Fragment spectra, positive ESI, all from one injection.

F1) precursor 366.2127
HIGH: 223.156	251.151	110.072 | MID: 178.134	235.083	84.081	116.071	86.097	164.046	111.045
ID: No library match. No confident formula. Low-mass fragments fit 116.071 C5H10NO2+, 111.045 C6H7O2+, 86.097 C5H12N+, 84.081 C5H10N+. Often a marker: 86.097 (leucine or isoleucine immonium), 84.081 (lysine or pipecolate immonium); isomers are possible. Eluted at 2.1 min.

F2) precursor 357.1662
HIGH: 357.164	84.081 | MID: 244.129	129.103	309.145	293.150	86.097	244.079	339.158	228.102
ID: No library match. No confident formula. Precursor loses CH2O2 + H2O to 293.150. Low-mass fragments fit 129.103 C6H13N2O+, 86.097 C5H12N+, 84.081 C5H10N+. Often a marker: 86.097 (leucine or isoleucine immonium), 84.081 (lysine or pipecolate immonium); isomers are possible. Eluted at 2.1 min.

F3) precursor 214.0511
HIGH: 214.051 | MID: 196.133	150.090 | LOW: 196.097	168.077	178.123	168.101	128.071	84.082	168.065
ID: Tentative composition C7H13NNaO3S+. Eluted at 2.1 min.

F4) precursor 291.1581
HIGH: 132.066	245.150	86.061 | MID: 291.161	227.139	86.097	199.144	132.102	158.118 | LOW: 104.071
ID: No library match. No confident formula. Low-mass fragments fit 104.071 C4H10NO2+, 86.097 C5H12N+, 86.061 C4H8NO+. Often a marker: 86.097 (leucine or isoleucine immonium); isomers are possible. Eluted at 2.1 min.

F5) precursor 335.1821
HIGH: 176.092	130.087	335.180	158.081	100.076	289.119 | MID: 259.166	289.174	271.166	116.071
ID: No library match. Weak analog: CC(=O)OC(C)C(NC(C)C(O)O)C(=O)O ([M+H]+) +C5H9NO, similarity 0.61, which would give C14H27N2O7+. Formula candidates: C14H27N2O7+ (score 0.90, explains 83%). Top candidate: [M+H]+ of C14H26N2O7. Assuming C14H27N2O7+: peaks explained: 271.166 C13H23N2O4+, 259.166 C12H23N2O4+, 176.092 C7H14NO4+, 158.081 C7H12NO3+, 130.087 C6H12NO2+, 116.071 C5H10NO2+, 100.076 C5H10NO+. Precursor loses CH2O2 + H2O to 271.166. Eluted at 2.1 min.

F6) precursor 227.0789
HIGH: 227.079 [precursor] | MID: 210.053 [C11H9NNaO2+ (loss of NH3)]	96.006 [C2H3NNaO2+ (loss of C9H9N)]	182.058 [C10H9NNaO+ (loss of CH3NO)]	209.131	167.107	149.096 | LOW: 181.097	125.071 [C6H9N2O+ (loss of C5H3NaO)]	163.087 [C9H11N2O+ (loss of C2HNaO)]
ID: Tentatively Tryptophan, NC(Cc1c[nH]c2ccccc12)C(=O)O (C11H12N2O2, [M+Na]+). A better scan would help confirm this. Estimated probability 0.52. Eluted at 2.2 min.
Ranked candidates for C11H12N2O2 [M+Na]+: Tryptophan, NC(Cc1c[nH]c2ccccc12)C(=O)O: 0.52; other: 0.48

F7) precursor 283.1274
HIGH: 283.129 [precursor]	152.032 [C5H7NNaO3+ (loss of C6H13NO2)]	154.084 [C6H13NNaO2+ (loss of C5H7NO3)] | MID: 265.117 [C11H18N2NaO4+ (loss of H2O)]	170.043 [C5H9NNaO4+ (loss of C6H11NO)] | LOW: 238.105 [C10H17NNaO4+ (loss of CH3NO)]	184.058 [C6H11NNaO4+ (loss of C5H9NO)]	247.106	136.062	266.101 [C11H17NNaO5+ (loss of NH3)]
ID: Tentative composition C11H20N2NaO5+. A better scan would help confirm this. Estimated probability 0.70. Eluted at 2.2 min.
Ranked candidates for C11H20N2O5 [M+Na]+: gamma-Glutamylleucine, CC(C)CC(NC(=O)CCC(N)C(=O)O)C(=O)O: 0.09; gamma-Glu-Ile, CCC(C)C(NC(=O)CCC(N)C(=O)O)C(=O)O: 0.03; other: 0.88

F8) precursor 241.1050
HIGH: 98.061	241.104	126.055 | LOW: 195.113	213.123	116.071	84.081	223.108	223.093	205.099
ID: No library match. No confident formula. Low-mass fragments fit 116.071 C5H10NO2+, 98.061 C5H8NO+. Eluted at 2.2 min.

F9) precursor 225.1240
HIGH: 207.113 [C11H15N2O2+ (loss of H2O)]	161.107 [C10H13N2+ (loss of CH2O2 + H2O)] | MID: 225.124 [precursor]
ID: Ion C11H17N2O3+, likely [M+H]+ of C11H16N2O3; structure open. A better scan would help confirm this. Estimated probability 0.82. Eluted at 2.2 min.

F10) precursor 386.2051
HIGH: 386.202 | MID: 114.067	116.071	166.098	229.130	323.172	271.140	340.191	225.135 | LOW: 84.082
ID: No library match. Formula candidates: C16H28N5O6+ (score 0.15, explains 88%). Low-mass fragments fit 166.098 C8H12N3O+, 116.071 C5H10NO2+, 84.082 C5H10N+. Often a marker: 84.082 (lysine or pipecolate immonium); isomers are possible. Eluted at 2.2 min.

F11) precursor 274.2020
HIGH: 274.201 [precursor] | MID: 238.180 [C14H24NO2+ (loss of 2 H2O)]	256.191 [C14H26NO3+ (loss of H2O)] | LOW: 133.032	86.097 [C5H12N+ (loss of C9H16O4)]	149.060 [C9H9O2+ (loss of C5H19NO2)]	84.081 [C5H10N+ (loss of C9H18O4)]	126.022	220.170 [C14H22NO+ (loss of 3 H2O)]	130.087 [C6H12NO2+ (loss of C8H16O2)]
ID: Tentative composition C14H28NO4+. Estimated probability 0.78. Eluted at 2.2 min.

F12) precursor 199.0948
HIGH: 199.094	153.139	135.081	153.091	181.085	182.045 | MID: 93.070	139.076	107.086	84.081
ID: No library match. No confident formula. Precursor loses H2O to 181.085. Eluted at 2.2 min.

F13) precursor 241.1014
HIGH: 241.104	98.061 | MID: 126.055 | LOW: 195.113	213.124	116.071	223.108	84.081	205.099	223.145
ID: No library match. Formula candidates: C11H17N2O2S+ (score 0.55, explains 66%). Top candidate: [M+H]+ of C11H16N2O2S. Assuming C11H17N2O2S+: main product ions: 205.099 C11H13N2O2+, 195.113 C10H15N2O2+, 126.055 C6H8NO2+, 116.071 C5H10NO2+, 98.061 C5H8NO+, 84.081 C5H10N+. Eluted at 2.2 min.

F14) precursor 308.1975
HIGH: 308.197 [precursor] | MID: 137.107 [C8H13N2+ (loss of C8H13NO3)]	264.207 [C15H26N3O+ (loss of CO2)]	266.186 [C14H24N3O2+ (loss of C2H2O)] | LOW: 221.165 [C13H21N2O+ (loss of C3H5NO2)]	262.192 [C15H24N3O+ (loss of CH2O2)]	220.181 [C13H22N3+ (loss of C3H4O3)]	290.186 [C16H24N3O2+ (loss of H2O)]	84.081 [C5H10N+]	86.097 [C5H12N+]
ID: Ion C16H26N3O3+, likely [M+H]+ of C16H25N3O3; structure open. A better scan would help confirm this. Estimated probability 0.85. Eluted at 2.2 min.
Ranked candidates for C16H25N3O3 [M+H]+: CC(=O)NC(CCCCNCCCc1cccnc1)C(=O)O (in silico): 0.13; CC(=O)NC(CCCCN=c1cc(C)n(C)c(C)c1)C(=O)O (in silico): 0.03; other: 0.84

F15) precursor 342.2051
HIGH: 342.203 [precursor] | MID: 110.072 [C5H8N3+]	117.091 [C6H13O2+]	296.197 [C15H26N3O3+ (loss of CH2O2)]	156.077 [C6H10N3O2+ (loss of C10H18O3)] | LOW: 116.071 [C5H10NO2+]	84.081 [C5H10N+]	95.061 [C5H7N2+]	85.029 [C4H5O2+]	213.124 [C10H17N2O3+ (loss of C6H11NO2)]
ID: Tentative composition C16H28N3O5+. Estimated probability 0.80. Eluted at 2.2 min.

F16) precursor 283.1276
HIGH: 283.128 [precursor]	152.032 [C5H7NNaO3+ (loss of C6H13NO2)]	154.084 [C6H13NNaO2+ (loss of C5H7NO3)] | MID: 265.116 [C11H18N2NaO4+ (loss of H2O)]	170.043 [C5H9NNaO4+ (loss of C6H11NO)]	238.105 [C10H17NNaO4+ (loss of CH3NO)] | LOW: 247.106	266.100 [C11H17NNaO5+ (loss of NH3)]	96.045 [C5H6NO+ (loss of C6H14NNaO4)]	136.039 [C7H6NO2+ (loss of C4H14NNaO3)]
ID: [M+Na]+ of C11H20N2O5; a weak lead is gamma-Glutamylleucine, CC(C)CC(NC(=O)CCC(N)C(=O)O)C(=O)O or something close to it. Estimated probability 0.53. Eluted at 2.2 min.
Ranked candidates for C11H20N2O5 [M+Na]+: gamma-Glutamylleucine, CC(C)CC(NC(=O)CCC(N)C(=O)O)C(=O)O: 0.14; gamma-Glu-Ile, CCC(C)C(NC(=O)CCC(N)C(=O)O)C(=O)O: 0.05; other: 0.81

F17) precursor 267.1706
HIGH: 250.144 [C14H20NO3+ (loss of NH3)]	267.170 [precursor]	137.060 [C8H9O2+ (loss of C6H14N2O)]	237.121 | MID: 179.070 [C10H11O3+ (loss of C4H12N2)] | LOW: 96.045 [C5H6NO+ (loss of C9H17NO2)]	221.129 [C12H17N2O2+ (loss of C2H6O)]	166.087	84.081	89.108
ID: [M+H]+ of C14H22N2O3, probably COc1cc(CCC(=O)NCCCCN)ccc1O. Estimated probability 0.70. Eluted at 2.2 min.
Ranked candidates for C14H22N2O3 [M+H]+: COc1cc(CCC(=O)NCCCCN)ccc1O: 0.70; other: 0.30

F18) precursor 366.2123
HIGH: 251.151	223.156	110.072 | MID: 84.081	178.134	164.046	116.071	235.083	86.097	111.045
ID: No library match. No confident formula. Low-mass fragments fit 116.071 C5H10NO2+, 111.045 C6H7O2+, 86.097 C5H12N+, 84.081 C5H10N+. Often a marker: 84.081 (lysine or pipecolate immonium); isomers are possible. Eluted at 2.3 min.

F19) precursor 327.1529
HIGH: 327.153 [precursor]	214.069 [C7H13NNaO5+ (loss of C6H11NO)]	170.043 [C5H9NNaO4+ (loss of C8H15NO2)] | MID: 283.127 [C11H20N2NaO5+ (loss of C2H4O)]	154.084 [C6H13NNaO2+ (loss of C7H11NO4)]	168.063 [C6H11NNaO3+ (loss of C7H13NO3)] | LOW: 255.131 [C10H20N2NaO4+ (loss of C3H4O2)]	211.106 [C8H16N2NaO3+ (loss of C5H8O3)]	124.037	196.058
ID: Ion C13H24N2NaO6+, likely [M+Na]+ of C13H24N2O6; structure open. Estimated probability 0.73. Eluted at 2.3 min.

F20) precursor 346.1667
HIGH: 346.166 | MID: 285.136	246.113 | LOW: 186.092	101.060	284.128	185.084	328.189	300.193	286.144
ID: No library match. Formula candidates: C19H24NO5+ (score 0.32, explains 78%). Low-mass fragments fit 101.060 C5H9O2+. Eluted at 2.3 min.

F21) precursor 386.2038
HIGH: 386.203 [precursor]	114.067 [C4H8N3O+]	116.071 [C5H10NO2+] | MID: 166.098 [C8H12N3O+]	229.130 [C9H17N4O3+ (loss of C7H11NO3)]	271.140 [C11H19N4O4+ (loss of C5H9NO2)]	323.172 [C15H23N4O4+ (loss of CH5NO2)]	225.135 [C10H17N4O2+ (loss of C6H11NO4)]	212.104 [C9H14N3O3+ (loss of C7H14N2O3)]	340.193
ID: Ion C16H28N5O6+, likely [M+H]+ of C16H27N5O6; structure open. Estimated probability 0.84. Eluted at 2.3 min.

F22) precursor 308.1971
HIGH: 308.197 [precursor] | MID: 137.107 [C8H13N2+ (loss of C8H13NO3)]	264.207 [C15H26N3O+ (loss of CO2)] | LOW: 266.186 [C14H24N3O2+ (loss of C2H2O)]	221.165 [C13H21N2O+ (loss of C3H5NO2)]	262.191 [C15H24N3O+ (loss of CH2O2)]	220.181 [C13H22N3+ (loss of C3H4O3)]	290.186 [C16H24N3O2+ (loss of H2O)]	86.097 [C5H12N+]	84.081 [C5H10N+]
ID: Ion C16H26N3O3+, likely [M+H]+ of C16H25N3O3; structure open. A better scan would help confirm this. Estimated probability 0.83. Eluted at 2.3 min.
Ranked candidates for C16H25N3O3 [M+H]+: CC(=O)NC(CCCCNCCCc1cccnc1)C(=O)O (in silico): 0.12; CC(=O)NC(CCCCN=c1cc(C)n(C)c(C)c1)C(=O)O (in silico): 0.03; other: 0.85

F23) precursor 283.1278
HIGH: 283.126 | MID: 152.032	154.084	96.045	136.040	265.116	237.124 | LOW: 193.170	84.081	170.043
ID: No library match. No confident formula. Precursor loses CH2O2 to 237.124. Low-mass fragments fit 96.045 C5H6NO+, 84.081 C5H10N+. Often a marker: 84.081 (lysine or pipecolate immonium); isomers are possible. Eluted at 2.3 min.

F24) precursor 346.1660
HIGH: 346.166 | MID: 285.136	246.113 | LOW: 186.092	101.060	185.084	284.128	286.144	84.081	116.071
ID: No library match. Formula candidates: C19H24NO5+ (score 0.68, explains 100%). Assuming C19H24NO5+: fragment formulas: 286.144 C17H20NO3+, 284.128 C17H18NO3+, 246.113 C14H16NO3+, 186.092 C12H12NO+, 116.071 C5H10NO2+, 101.060 C5H9O2+, 84.081 C5H10N+. Eluted at 2.4 min.

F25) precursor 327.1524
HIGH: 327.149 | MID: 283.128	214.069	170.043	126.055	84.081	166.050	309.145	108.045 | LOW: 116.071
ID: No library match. Formula candidates: C13H24N2NaO6+ (score 0.30, explains 82%). Low-mass fragments fit 126.055 C6H8NO2+, 116.071 C5H10NO2+, 108.045 C6H6NO+, 84.081 C5H10N+. Often a marker: 84.081 (lysine or pipecolate immonium); isomers are possible. Eluted at 2.4 min.

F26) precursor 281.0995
HIGH: 136.062 [C5H6N5+ (loss of C5H7NO4)]	162.041 [C6H4N5O+ (loss of C4H9NO3)] | MID: 281.100 [precursor]	120.066 [C4H10NO3+ (loss of C6H3N5O)] | LOW: 160.079	84.081	264.121	263.139	120.080	102.056
ID: Tentatively 3-hydroxy-2-(7H-purin-6-ylcarbamoylamino)butanoic acid, CC(O)C(NC(=O)Nc1ncnc2nc[nH]c12)C(=O)O (C10H12N6O4, [M+H]+). Estimated probability 0.66. Eluted at 2.4 min.
Ranked candidates for C10H12N6O4 [M+H]+: 3-hydroxy-2-(7H-purin-6-ylcarbamoylamino)butanoic acid, CC(O)C(NC(=O)Nc1ncnc2nc[nH]c12)C(=O)O: 0.66; other: 0.34

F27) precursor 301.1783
HIGH: 158.118 [C8H16NO2+ (loss of C6H9NO3)]	301.176 [precursor]	142.087 [C7H12NO2+ (loss of C7H13NO3)]	84.081 [C5H10N+]	241.155 [C12H21N2O3+ (loss of C2H4O2)] | MID: 283.166 [C14H23N2O4+ (loss of H2O)]	112.113 [C7H14N+ (loss of C7H11NO5)]	172.076 [C11H10NO+ (loss of C3H15NO4)]	116.071 [C5H10NO2+ (loss of C9H15NO3)]	130.087 [C6H12NO2+ (loss of C8H13NO3)]
ID: Tentative composition C14H25N2O5+. Estimated probability 0.79. Eluted at 2.4 min.

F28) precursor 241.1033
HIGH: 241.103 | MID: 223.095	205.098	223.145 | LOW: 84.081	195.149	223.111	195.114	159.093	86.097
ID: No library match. No confident formula. Eluted at 2.4 min.

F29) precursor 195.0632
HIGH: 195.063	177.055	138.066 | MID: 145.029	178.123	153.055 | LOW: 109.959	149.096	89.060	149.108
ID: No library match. No confident formula. Low-mass fragments fit 153.055 C8H9O3+, 138.066 C6H8N3O+, 89.060 C4H9O2+. Eluted at 2.4 min.

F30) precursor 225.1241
HIGH: 207.113 [C11H15N2O2+ (loss of H2O)]	161.108 [C10H13N2+ (loss of CH2O2 + H2O)] | MID: 225.124 [precursor]	134.097 [C9H12N+ (loss of C2H5NO3)] | LOW: 163.123 [C10H15N2+ (loss of CH2O3)]	179.118 [C10H15N2O+ (loss of CH2O2)]	197.129	84.082	107.061	137.079
ID: Tentative composition C11H17N2O3+. A better scan would help confirm this. Estimated probability 0.81. Eluted at 2.4 min.

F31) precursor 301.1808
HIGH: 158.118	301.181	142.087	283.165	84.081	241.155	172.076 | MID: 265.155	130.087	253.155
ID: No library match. No confident formula. Low-mass fragments fit 84.081 C5H10N+. Often a marker: 84.081 (lysine or pipecolate immonium); isomers are possible. Eluted at 2.4 min.

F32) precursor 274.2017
HIGH: 274.202 [precursor] | MID: 256.191 [C14H26NO3+ (loss of H2O)]	257.150	238.180 [C14H24NO2+ (loss of 2 H2O)] | LOW: 86.097 [C5H12N+ (loss of C9H16O4)]	211.144	196.170 [C12H22NO+ (loss of C2H6O3)]	84.081 [C5H10N+ (loss of C9H18O4)]	194.190 [C13H24N+ (loss of CH4O4)]	128.071 [C6H10NO2+ (loss of C8H18O2)]
ID: Ion C14H28NO4+, likely [M+H]+ of C14H27NO4; structure open. Estimated probability 0.88. Eluted at 2.4 min.

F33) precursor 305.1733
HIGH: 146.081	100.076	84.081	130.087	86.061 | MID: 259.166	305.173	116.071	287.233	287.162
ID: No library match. No confident formula. Precursor loses H2O to 287.162. Low-mass fragments fit 130.087 C6H12NO2+, 116.071 C5H10NO2+, 100.076 C5H10NO+, 86.061 C4H8NO+, 84.081 C5H10N+. Often a marker: 84.081 (lysine or pipecolate immonium); isomers are possible. Eluted at 2.4 min.

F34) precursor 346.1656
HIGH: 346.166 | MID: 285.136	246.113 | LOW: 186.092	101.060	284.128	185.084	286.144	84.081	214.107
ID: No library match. Formula candidates: C19H24NO5+ (score 0.89, explains 92%). Assuming C19H24NO5+: main product ions: 286.144 C17H20NO3+, 284.128 C17H18NO3+, 246.113 C14H16NO3+, 214.107 C10H16NO4+, 186.092 C12H12NO+, 101.060 C5H9O2+, 84.081 C5H10N+. Eluted at 2.5 min.

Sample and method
Organism: Mus musculus
Acquired on: Q Exactive
Study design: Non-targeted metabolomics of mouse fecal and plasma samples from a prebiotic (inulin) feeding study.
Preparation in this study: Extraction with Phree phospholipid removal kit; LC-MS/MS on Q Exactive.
Run details: extract: Phree phospholipid removal kit; treatment: inulin prebiotic; material: feces
Dataset: Plasma and Fecal Samples
